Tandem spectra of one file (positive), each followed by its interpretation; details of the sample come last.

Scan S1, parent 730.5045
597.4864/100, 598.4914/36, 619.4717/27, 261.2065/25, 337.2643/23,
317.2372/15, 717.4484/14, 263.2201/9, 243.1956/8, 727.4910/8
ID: Tentative composition C39H73NO9P+. A better scan would help confirm this. Retention time: 419 s.

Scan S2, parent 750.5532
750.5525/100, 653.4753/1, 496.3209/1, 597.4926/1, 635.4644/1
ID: C41H77NNaO9+; most likely C41H77NO9 as [M+Na]+. No structure assigned. Likely class: Sphingolipids. A better scan would help confirm this. Retention time: 426 s.

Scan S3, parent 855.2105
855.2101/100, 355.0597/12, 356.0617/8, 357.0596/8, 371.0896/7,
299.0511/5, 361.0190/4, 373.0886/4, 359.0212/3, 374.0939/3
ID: Tentative composition C42H40NaO18+. A better scan would help confirm this. Retention time: 460 s.

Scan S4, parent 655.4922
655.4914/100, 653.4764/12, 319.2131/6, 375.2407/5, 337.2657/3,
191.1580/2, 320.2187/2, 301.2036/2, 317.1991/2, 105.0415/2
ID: No annotation. Retention time: 435 s.

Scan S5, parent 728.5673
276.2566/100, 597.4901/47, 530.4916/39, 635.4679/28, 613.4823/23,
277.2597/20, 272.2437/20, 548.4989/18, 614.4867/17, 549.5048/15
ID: Tentative composition C41H78NO9+. A better scan would help confirm this. Retention time: 431 s.

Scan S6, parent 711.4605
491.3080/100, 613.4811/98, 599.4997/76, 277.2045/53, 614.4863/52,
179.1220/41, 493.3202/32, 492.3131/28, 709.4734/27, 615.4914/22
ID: Mass differences fit H3PO4 to 613.4811. Retention time: 424 s.

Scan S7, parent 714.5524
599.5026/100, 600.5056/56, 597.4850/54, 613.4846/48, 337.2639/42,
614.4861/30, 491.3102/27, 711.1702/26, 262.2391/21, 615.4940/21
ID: Tentatively the lipid HexCer 34:1;O4 (C40H77NO10, [M+H-H2O]+). Retention time: 417 s.

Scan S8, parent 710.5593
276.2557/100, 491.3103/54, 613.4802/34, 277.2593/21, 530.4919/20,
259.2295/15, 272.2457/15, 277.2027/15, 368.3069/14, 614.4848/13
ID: Mass differences fit C6H12O6 to 530.4919. Tentative composition C41H76NO8+. A better scan would help confirm this. Retention time: 427 s.

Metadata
Species: Agaricus albolutescens
Instrument: impact HD
Sample: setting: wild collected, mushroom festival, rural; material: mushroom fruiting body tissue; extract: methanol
Project: Mount Pisgah Mushrooms 2019 Samples
